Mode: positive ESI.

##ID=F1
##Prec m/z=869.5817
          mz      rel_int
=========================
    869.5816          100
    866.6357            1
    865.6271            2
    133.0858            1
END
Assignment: Best ion formula, uncertain: C42H86NaO16+. Another ion of the same compound would help confirm this. It comes off at 6.3 min.

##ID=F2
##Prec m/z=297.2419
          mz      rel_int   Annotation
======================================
    280.2330           16
    279.2307          100 C18H31O2+ (H2O lost)
    261.2205           14 C18H29O+ (2 H2O lost)
    251.2351           17 C17H31O+ (CH2O2 lost)
    243.2121            5
    233.2239           16
    183.1362           24  C11H19O2+
    153.1259           51   C10H17O+
    147.1161            5    C11H15+
    145.0995            5
    107.0842            5     C8H11+
     95.0823           11
     83.0844            5     C6H11+
     83.0508            6
END
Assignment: Likely formula C18H32O3 ([M+H]+, ion C18H33O3+). It comes off at 6.2 min.

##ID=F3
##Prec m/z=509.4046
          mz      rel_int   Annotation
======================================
    509.3996           16  precursor
    328.2034           15
    327.2011           63  C14H31O8+
    301.2734           19  C18H37O3+
    257.2462           29  C16H33O2+
    213.2202           12   C14H29O+
    195.1205           14
    177.1093           31
    169.1919           20
    133.0856           82
    127.1469           12     C9H19+
     89.0586          100
     87.0439           14    C4H7O2+
     85.1035           13
END
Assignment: Likely formula C27H56O8 ([M+H]+, ion C27H57O8+). It comes off at 6.7 min.
Ranked candidates for C27H56O8 [M+H]+: CCCCCCCCCCCCCOCCOCCOCCOCCOCCOCCOCCO 0.38; CCCCC(CCCC)(CCCC)OCCOCCOCCOCCOCCOCCOCCO 0.03; something else 0.59

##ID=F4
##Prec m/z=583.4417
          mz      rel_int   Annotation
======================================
    583.4408          100  precursor
    415.2541           25
    301.2753           21
    265.1638           11  C12H25O6+
    257.2480           26
    221.1373           16  C10H21O5+
    213.2194           13   C14H29O+
    177.1117           49   C8H17O4+
    169.1943            8    C12H25+
    133.0850           69   C6H13O3+
    117.0901            7   C6H13O2+
    113.1313            7     C8H17+
     89.0588           67    C4H9O2+
     85.1005           10     C6H13+
END
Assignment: [M+H]+ of C30H62O10; a weak lead is Polidocanol, CCCCCCCCCCCCOCCOCCOCCOCCOCCOCCOCCOCCOCCO or something close to it. Class: Organooxygen compounds. It comes off at 6.4 min.
Ranked candidates for C30H62O10 [M+H]+: Polidocanol, CCCCCCCCCCCCOCCOCCOCCOCCOCCOCCOCCOCCOCCO 0.58; something else 0.42

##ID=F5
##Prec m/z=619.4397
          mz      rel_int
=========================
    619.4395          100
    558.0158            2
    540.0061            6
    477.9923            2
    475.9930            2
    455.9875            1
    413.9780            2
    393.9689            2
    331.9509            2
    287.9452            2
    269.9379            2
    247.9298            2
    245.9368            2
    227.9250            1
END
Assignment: Ion formula C31H64NaO10+; adduct and structure open. Another ion of the same compound would help confirm this. It comes off at 6.6 min.

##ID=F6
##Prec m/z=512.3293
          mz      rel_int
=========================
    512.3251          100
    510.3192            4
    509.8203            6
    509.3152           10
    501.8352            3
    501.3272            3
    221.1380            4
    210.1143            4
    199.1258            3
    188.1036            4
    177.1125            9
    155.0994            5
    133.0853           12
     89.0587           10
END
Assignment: By mass alone: 133.0853 C6H13O3+, 89.0587 C4H9O2+. Often a marker: 133.0853 (polyethylene glycol unit), 89.0587 (polyethylene glycol unit); isomers are possible. It comes off at 6.3 min.

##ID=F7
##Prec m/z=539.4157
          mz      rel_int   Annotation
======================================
    539.4151          100  precursor
    371.2267           25  C16H35O9+
    301.2729           18  C18H37O3+
    265.1630            9  C12H25O6+
    257.2467           29  C16H33O2+
    221.1373           16  C10H21O5+
    213.2228           11
    178.1142            6
    177.1113           52   C8H17O4+
    169.1944           11    C12H25+
    133.0853           86   C6H13O3+
    113.1314            7     C8H17+
     89.0589           84    C4H9O2+
     85.1006           10     C6H13+
END
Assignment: [M+H]+ of C28H58O9; a weak lead is Octaethylene glycol monododecyl ether, CCCCCCCCCCCCOCCOCCOCCOCCOCCOCCOCCOCCO or something close to it. It comes off at 6.4 min.
Ranked candidates for C28H58O9 [M+H]+: Octaethylene glycol monododecyl ether, CCCCCCCCCCCCOCCOCCOCCOCCOCCOCCOCCOCCO 0.51; something else 0.49

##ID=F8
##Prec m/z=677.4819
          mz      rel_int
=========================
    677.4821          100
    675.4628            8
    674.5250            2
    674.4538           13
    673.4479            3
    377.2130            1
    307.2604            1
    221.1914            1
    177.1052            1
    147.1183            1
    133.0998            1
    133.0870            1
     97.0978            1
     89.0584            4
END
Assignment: Unassigned. It comes off at 6.6 min.

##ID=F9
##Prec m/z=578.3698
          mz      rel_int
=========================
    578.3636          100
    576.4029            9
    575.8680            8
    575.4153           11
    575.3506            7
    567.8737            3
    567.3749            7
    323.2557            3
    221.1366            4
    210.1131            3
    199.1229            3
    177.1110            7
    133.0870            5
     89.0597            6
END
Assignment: By mass alone: 89.0597 C4H9O2+. Often a marker: 89.0597 (polyethylene glycol unit); isomers are possible. It comes off at 6.3 min.

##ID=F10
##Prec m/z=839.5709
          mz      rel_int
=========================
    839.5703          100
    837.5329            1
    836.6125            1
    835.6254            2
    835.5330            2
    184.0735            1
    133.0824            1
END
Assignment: Best ion formula, uncertain: C41H84NaO15+. Another ion of the same compound would help confirm this. It comes off at 6.6 min.

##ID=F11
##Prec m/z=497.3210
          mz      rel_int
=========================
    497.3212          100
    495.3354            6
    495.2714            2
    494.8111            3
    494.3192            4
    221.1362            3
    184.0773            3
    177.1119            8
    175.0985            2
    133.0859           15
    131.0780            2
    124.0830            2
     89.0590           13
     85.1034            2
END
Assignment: By mass alone: 133.0859 C6H13O3+, 89.0590 C4H9O2+. Often a marker: 133.0859 (polyethylene glycol unit), 89.0590 (polyethylene glycol unit); isomers are possible. It comes off at 6.5 min.

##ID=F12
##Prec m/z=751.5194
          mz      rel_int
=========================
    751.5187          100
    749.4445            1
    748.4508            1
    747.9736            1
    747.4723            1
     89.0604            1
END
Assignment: Best ion formula, uncertain: C37H76NaO13+. Another ion of the same compound would help confirm this. It comes off at 6.6 min.

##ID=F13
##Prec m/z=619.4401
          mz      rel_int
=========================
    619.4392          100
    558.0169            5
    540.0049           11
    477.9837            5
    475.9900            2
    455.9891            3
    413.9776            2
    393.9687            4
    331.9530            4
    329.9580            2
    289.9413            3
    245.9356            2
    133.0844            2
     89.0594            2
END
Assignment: Ion formula C31H64NaO10+; adduct and structure open. Another ion of the same compound would help confirm this. It comes off at 6.6 min.

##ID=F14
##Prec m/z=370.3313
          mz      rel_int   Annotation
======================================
    370.3314          100  precursor
    352.3215            6
    310.2795            4
    309.2792           14
    137.1304            2
    135.1185            2
    121.1018            2
    107.0898            2
    106.0855           83  C4H12NO2+
     97.0999            2
     89.0797            3
     88.0758           16   C4H10NO+
     83.0835            2
     81.0687            2
END
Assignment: Ion formula C22H44NO3+; adduct and structure open. A better scan would help confirm this. It comes off at 6.6 min.

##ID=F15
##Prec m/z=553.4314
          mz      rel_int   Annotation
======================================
    553.4332           32  precursor
    551.3521           19
    372.2267           17
    371.2272          100  C16H35O9+
    301.2708           24
    257.2463           24  C16H33O2+
    221.1383           16  C10H21O5+
    177.1118           43   C8H17O4+
    175.1304           12
    133.0839           64
    113.1314           12     C8H17+
     99.1173           11     C7H15+
     89.0590           68    C4H9O2+
     85.1013           18     C6H13+
END
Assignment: Likely formula C29H60O9 ([M+H]+, ion C29H61O9+). A better scan would help confirm this. It comes off at 6.7 min.

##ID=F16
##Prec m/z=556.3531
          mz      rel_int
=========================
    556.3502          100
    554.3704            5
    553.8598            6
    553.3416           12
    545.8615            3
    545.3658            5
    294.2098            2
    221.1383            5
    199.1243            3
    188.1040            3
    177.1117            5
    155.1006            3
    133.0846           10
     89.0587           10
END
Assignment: By mass alone: 89.0587 C4H9O2+. Often a marker: 89.0587 (polyethylene glycol unit); isomers are possible. It comes off at 6.3 min.

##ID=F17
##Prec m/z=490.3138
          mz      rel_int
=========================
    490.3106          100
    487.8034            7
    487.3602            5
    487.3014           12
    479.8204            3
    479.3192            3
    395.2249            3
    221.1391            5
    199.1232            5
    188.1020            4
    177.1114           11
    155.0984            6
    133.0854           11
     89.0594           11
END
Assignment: By mass alone: 133.0854 C6H13O3+, 89.0594 C4H9O2+. Often a marker: 133.0854 (polyethylene glycol unit), 89.0594 (polyethylene glycol unit); isomers are possible. It comes off at 6.3 min.

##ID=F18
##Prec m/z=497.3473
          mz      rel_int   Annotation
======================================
    497.3434          100  precursor
    495.3335            2
    494.8103            2
    494.3117            2
    221.1369            2
    199.1275            2
    195.1216            1   C8H19O5+
    177.1122            6
    155.0985            3
    133.0853           10
    124.0790            1
     99.1154            1     C7H15+
     89.0596            6
     85.1018            2     C6H13+
END
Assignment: Best ion formula, uncertain: C28H49O7+. A better scan would help confirm this. It comes off at 6.6 min.

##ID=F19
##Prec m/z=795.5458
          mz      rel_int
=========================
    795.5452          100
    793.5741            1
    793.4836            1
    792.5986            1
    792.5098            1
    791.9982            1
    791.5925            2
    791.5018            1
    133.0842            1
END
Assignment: Best ion formula, uncertain: C39H80NaO14+. Another ion of the same compound would help confirm this. It comes off at 6.6 min.

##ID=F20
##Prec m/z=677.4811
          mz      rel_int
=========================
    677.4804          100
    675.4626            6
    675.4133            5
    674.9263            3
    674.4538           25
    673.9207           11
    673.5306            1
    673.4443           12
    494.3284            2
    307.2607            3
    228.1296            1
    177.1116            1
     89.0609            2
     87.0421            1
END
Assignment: Best ion formula, uncertain: C34H70NaO11+. Another ion of the same compound would help confirm this. It comes off at 6.5 min.

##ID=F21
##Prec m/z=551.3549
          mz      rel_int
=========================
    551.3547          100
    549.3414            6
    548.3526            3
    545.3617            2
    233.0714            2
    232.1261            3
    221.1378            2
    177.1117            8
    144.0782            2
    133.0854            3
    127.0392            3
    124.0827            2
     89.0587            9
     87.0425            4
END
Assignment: Ion formula C29H52NaO8+; adduct and structure open. Another ion of the same compound would help confirm this. It comes off at 6.3 min.

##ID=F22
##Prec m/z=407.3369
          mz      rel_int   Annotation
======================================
    407.3357           99  precursor
    301.2756            7
    257.2487           11
    240.1490            9
    239.1494           51
    221.1395           11
    213.2203           13   C14H29O+
    195.1239            7
    177.1118           46
    169.1937           11    C12H25+
    151.0956            9   C6H15O4+
    133.0863           91
     89.0595          100
     85.1010           11     C6H13+
END
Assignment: [M+H]+ of C22H46O6; a weak lead is Laureth-5, CCCCCCCCCCCCOCCOCCOCCOCCOCCO or something close to it. A better scan would help confirm this. It comes off at 6.5 min.
Ranked candidates for C22H46O6 [M+H]+: Laureth-5, CCCCCCCCCCCCOCCOCCOCCOCCOCCO 0.36; CCCCCCCCCC(C)COCCOCCOCCOCCOCCO 0.05; CCCCCCCCC(C)CCOCCOCCOCCOCCOCCO 0.04; CCCCCCCC(C)CCCOCCOCCOCCOCCOCCO 0.04; CCCCCCCCCCC(C)OCCOCCOCCOCCOCCO 0.04; something else 0.47

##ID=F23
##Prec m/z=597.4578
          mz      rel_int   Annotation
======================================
    597.4594           19  precursor
    594.3903           13
    416.2523           21
    415.2534           92 C18H39O10+
    308.2679           11
    307.2625           21  C20H35O2+
    301.2711           23  C18H37O3+
    257.2451           30  C16H33O2+
    221.1349           22
    213.2181           16
    177.1100           24
    169.1966           18
    133.0861          100   C6H13O3+
     89.0597           66    C4H9O2+
END
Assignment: Likely formula C31H64O10 ([M+H]+, ion C31H65O10+). A better scan would help confirm this. It comes off at 6.6 min.
Ranked candidates for C31H64O10 [M+H]+: CCCCCCCCCCCCCOCCOCCOCCOCCOCCOCCOCCOCCOCCO 0.18; something else 0.82

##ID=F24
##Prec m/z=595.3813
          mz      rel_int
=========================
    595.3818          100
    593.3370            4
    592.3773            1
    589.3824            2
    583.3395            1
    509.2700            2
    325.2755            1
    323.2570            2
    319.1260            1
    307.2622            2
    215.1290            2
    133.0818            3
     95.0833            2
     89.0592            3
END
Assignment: Best ion formula, uncertain: C33H55O9+. A better scan would help confirm this. It comes off at 6.3 min.

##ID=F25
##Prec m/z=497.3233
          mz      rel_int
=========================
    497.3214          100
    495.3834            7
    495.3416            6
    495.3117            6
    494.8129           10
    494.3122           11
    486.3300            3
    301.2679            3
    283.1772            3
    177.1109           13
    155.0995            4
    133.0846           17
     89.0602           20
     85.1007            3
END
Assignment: By mass alone: 85.1007 C6H13+. It comes off at 6.5 min.

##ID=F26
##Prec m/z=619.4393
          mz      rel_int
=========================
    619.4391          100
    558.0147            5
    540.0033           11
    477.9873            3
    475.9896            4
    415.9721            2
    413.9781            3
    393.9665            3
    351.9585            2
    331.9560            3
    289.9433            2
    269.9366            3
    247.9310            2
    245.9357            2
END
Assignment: Ion formula C31H64NaO10+; adduct and structure open. Another ion of the same compound would help confirm this. It comes off at 6.6 min.

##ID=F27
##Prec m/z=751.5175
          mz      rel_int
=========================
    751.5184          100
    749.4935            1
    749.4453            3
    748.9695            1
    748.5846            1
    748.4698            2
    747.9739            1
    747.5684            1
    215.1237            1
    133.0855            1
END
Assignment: Best ion formula, uncertain: C37H76NaO13+. Another ion of the same compound would help confirm this. It comes off at 6.6 min.

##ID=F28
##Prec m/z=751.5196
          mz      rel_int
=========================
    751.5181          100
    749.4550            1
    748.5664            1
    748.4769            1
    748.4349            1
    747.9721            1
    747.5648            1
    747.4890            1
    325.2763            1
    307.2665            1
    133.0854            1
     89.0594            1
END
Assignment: Best ion formula, uncertain: C37H76NaO13+. Another ion of the same compound would help confirm this. It comes off at 6.6 min.

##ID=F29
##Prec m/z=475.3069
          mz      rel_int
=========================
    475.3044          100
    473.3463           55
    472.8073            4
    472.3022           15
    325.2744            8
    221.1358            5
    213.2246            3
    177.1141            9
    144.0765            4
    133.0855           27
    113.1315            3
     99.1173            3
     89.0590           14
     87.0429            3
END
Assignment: By mass alone: 133.0855 C6H13O3+, 89.0590 C4H9O2+. Often a marker: 133.0855 (polyethylene glycol unit), 89.0590 (polyethylene glycol unit); isomers are possible. It comes off at 6.5 min.
